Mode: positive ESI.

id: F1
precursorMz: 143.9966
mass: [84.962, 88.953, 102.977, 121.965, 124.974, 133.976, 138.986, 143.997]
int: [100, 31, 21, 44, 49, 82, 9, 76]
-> Likely inorganic or metal-containing ion. (p = 0.80). Observed at 6.0 min.

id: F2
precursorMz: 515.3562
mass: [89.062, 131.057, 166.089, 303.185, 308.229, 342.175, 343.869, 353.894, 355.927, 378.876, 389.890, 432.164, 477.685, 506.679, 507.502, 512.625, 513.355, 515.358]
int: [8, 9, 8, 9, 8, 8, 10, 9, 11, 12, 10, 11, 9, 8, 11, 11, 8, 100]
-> The ion is C26H52NaO8+. This ion alone may not settle the call. Observed at 7.0 min.

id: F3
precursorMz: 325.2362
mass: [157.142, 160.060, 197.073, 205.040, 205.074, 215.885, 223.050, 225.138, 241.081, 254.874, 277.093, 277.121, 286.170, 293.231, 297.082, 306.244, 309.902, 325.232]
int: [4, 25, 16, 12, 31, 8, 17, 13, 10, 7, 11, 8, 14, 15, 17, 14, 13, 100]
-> The ion is C17H34NaO4+. This ion alone may not settle the call. Much of the strong signal is not assigned to this ion. Observed at 6.5 min.

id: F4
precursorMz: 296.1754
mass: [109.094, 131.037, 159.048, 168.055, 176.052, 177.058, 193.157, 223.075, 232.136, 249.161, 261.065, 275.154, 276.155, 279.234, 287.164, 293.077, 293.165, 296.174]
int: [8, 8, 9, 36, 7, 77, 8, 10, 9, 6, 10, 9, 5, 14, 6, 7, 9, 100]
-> Candidate ion formulas, none certain: C18H22N3O+, score 0.27. Observed at 6.3 min.

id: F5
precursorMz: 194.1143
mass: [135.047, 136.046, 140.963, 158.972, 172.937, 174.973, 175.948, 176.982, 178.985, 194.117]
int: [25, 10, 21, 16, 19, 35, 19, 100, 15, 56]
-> Likely inorganic or metal-containing ion. A better scan would help confirm this. (p = 0.66). Observed at 6.0 min.

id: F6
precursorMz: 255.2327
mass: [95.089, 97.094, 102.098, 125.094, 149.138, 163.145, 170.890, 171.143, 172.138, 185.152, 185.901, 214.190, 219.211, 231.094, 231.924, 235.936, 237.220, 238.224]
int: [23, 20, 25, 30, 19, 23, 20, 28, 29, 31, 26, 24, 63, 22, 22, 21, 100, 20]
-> C16H31O2+; most likely C16H30O2 as [M+H]+. No structure assigned. Observed at 7.1 min.

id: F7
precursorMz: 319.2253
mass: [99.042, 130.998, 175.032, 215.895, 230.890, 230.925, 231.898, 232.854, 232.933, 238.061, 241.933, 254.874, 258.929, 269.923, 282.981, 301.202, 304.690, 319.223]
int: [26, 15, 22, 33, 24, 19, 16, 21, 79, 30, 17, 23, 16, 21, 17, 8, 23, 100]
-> The ion is C18H32NaO3+. This ion alone may not settle the call. Much of the strong signal is not assigned to this ion. Observed at 6.3 min.

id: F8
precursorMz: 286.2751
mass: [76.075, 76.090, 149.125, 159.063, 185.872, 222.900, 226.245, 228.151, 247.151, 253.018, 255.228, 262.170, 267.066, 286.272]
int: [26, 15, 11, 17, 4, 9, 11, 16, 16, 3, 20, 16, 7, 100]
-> Ion formula probably C17H36NO2+. Observed at 6.5 min.

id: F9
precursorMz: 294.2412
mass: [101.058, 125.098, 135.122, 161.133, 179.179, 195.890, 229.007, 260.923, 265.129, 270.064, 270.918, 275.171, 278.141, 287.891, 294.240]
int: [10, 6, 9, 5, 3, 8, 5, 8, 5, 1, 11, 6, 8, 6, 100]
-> Ion formula probably C18H32NO2+. A better scan would help confirm this. Observed at 6.0 min.

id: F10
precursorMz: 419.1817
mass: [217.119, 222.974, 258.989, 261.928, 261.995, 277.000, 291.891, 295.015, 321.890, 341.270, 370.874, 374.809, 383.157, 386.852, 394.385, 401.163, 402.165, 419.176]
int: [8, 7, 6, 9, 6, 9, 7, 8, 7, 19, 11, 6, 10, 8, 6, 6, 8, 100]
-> Mass differences fit 2 H2O to 383.157. Observed at 6.1 min.

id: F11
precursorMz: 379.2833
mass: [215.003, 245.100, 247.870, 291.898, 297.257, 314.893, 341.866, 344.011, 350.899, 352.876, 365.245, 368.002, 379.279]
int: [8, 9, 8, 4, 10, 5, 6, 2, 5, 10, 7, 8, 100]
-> Ion formula probably C21H40NaO4+. This ion alone may not settle the call. Observed at 7.4 min.

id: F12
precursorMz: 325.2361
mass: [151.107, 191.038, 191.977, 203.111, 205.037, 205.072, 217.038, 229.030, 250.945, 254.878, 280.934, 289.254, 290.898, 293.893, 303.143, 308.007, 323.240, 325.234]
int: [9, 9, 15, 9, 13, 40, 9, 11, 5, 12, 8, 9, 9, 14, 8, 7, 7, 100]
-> Ion formula probably C17H34NaO4+. This ion alone may not settle the call. Observed at 6.4 min.

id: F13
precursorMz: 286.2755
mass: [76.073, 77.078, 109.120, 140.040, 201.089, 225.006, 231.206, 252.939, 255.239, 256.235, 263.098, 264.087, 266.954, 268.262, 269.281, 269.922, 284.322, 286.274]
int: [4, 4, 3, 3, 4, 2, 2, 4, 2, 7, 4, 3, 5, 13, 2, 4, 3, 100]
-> Ion formula probably C17H36NO2+. Observed at 6.4 min.

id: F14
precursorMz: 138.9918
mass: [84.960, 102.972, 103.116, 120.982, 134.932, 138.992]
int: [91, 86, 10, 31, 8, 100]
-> Reads as calcium adduct ion (CaCH7O5+). (p = 0.79). Observed at 6.0 min.

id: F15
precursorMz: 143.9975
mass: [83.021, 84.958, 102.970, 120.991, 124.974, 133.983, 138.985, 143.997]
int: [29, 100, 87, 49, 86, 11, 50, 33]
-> Likely inorganic or metal-containing ion. A better scan would help confirm this. (p = 0.78). Observed at 6.0 min.

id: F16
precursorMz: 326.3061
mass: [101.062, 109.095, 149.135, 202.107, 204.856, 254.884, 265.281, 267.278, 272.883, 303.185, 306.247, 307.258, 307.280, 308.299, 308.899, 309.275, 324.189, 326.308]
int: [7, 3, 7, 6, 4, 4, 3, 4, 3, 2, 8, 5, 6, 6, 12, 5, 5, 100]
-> Ion formula probably C20H40NO2+. Observed at 6.9 min.

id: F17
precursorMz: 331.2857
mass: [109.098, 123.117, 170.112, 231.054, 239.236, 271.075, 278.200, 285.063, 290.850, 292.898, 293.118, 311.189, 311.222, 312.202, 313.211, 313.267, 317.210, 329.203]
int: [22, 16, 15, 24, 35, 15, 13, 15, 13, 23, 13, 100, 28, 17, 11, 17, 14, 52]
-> Ion formula probably C19H39O4+. A better scan would help confirm this. Much of the strong signal is not assigned to this ion. Observed at 7.1 min.

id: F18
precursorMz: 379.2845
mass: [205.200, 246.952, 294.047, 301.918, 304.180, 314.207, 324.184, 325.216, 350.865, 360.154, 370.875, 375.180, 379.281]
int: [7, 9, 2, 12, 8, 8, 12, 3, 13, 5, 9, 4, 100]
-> The ion is C21H40NaO4+. This ion alone may not settle the call. Observed at 7.4 min.

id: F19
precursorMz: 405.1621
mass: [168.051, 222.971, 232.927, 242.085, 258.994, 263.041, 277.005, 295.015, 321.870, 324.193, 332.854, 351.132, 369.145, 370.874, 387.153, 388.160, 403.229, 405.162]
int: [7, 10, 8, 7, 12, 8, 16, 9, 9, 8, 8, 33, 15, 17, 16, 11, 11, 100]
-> Mass differences fit H2O to 387.153, 3 H2O to 351.132. Observed at 5.8 min.

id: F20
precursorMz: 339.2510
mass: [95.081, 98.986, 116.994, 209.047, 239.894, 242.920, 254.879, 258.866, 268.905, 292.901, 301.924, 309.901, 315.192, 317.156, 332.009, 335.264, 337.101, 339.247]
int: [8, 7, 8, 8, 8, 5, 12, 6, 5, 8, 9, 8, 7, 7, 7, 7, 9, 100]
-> The ion is C18H36NaO4+. This ion alone may not settle the call. Observed at 6.9 min.

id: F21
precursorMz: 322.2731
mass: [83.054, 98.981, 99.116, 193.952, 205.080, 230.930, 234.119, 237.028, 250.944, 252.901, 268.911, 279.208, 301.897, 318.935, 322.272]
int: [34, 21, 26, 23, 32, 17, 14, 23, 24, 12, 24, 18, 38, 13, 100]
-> Ion formula probably C20H36NO2+. A better scan would help confirm this. Much of the strong signal is not assigned to this ion. Observed at 6.8 min.

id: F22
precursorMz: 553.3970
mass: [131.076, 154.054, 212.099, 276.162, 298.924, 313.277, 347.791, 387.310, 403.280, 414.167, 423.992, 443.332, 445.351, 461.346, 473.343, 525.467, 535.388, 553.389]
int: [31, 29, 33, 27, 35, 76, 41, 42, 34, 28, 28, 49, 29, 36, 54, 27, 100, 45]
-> The ion is C28H57O10+. A better scan would help confirm this. Observed at 6.3 min.

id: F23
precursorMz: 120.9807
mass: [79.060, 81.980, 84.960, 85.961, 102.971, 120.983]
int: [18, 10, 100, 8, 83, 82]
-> Likely inorganic or metal-containing ion. A better scan would help confirm this. (p = 0.62). Observed at 6.4 min.

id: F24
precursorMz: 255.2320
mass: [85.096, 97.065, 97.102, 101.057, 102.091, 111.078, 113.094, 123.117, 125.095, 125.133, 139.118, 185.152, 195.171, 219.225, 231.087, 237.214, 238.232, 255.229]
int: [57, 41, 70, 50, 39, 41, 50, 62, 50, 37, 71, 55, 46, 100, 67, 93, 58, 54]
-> The ion is C16H31O2+. A better scan would help confirm this. Much of the strong signal is not assigned to this ion. Observed at 7.2 min.

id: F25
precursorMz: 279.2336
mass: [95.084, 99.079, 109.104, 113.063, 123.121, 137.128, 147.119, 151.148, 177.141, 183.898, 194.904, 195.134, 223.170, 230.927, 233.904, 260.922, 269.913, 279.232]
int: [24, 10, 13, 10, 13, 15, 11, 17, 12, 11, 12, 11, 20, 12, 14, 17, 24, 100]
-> Ion formula probably C18H31O2+. A better scan would help confirm this. Observed at 5.9 min.

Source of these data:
Organism: Homo sapiens
MS platform: maXis
Method: C18 reverse phase, ESI positive, maXis
Material: facial skin swab
Clinical group: healthy
Extract: ethanol-water 1:1
Title: Shiseido skin samples
